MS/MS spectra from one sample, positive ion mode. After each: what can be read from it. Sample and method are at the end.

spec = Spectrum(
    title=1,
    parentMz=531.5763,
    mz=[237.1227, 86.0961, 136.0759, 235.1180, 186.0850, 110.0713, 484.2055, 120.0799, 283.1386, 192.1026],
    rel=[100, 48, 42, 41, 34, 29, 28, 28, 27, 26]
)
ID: Fragments with one fitting formula: 136.0759 C8H10NO+, 86.0961 C5H12N+. Possible markers: 136.0759 (tyrosine immonium), 86.0961 (leucine or isoleucine immonium). Observed at 3.7 min.

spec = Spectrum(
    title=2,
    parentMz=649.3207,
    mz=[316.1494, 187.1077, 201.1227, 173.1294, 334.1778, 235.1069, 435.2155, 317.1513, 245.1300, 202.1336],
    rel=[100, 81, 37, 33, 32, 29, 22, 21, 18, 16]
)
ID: No annotation. Observed at 3.8 min.

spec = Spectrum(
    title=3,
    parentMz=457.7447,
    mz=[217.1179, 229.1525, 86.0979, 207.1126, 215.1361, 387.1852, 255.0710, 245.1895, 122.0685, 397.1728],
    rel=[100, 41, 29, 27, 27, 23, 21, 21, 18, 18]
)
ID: Unknown. Observed at 3.8 min.

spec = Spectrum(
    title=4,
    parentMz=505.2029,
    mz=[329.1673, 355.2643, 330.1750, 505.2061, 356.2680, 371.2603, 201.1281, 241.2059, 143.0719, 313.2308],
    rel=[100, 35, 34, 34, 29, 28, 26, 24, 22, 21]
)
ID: No annotation. Observed at 4.9 min.

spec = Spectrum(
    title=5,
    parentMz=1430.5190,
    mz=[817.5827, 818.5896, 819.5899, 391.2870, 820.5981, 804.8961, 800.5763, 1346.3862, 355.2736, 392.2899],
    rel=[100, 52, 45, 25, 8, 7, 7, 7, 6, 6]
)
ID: Ion formula probably C65H84N13O18S3+. Some main peaks are unassigned, so the spectrum may be mixed. Observed at 5.3 min.

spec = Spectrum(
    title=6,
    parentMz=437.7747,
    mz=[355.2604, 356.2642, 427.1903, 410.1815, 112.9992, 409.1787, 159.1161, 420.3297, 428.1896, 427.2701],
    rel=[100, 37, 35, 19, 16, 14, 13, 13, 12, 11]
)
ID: Fragments with one fitting formula: 159.1161 C12H15+. Observed at 5.6 min.

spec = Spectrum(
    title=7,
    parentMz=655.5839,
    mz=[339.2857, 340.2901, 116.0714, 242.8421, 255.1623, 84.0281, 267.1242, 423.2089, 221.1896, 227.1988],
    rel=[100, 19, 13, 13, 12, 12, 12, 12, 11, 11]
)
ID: Fragments with one fitting formula: 116.0714 C5H10NO2+. Observed at 8.9 min.

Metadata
Organism: Mus musculus
Instrument: maXis
Sample metadata: extract: ethanol-water (9:1); sex: female; genotype: specific pathogen free; health: healthy; method: extraction ethanol-water (9:1); C18 positive ESI
Study: 3D Germ Free and Specific Pathogen Free Mice
Keywords: mouse
MassIVE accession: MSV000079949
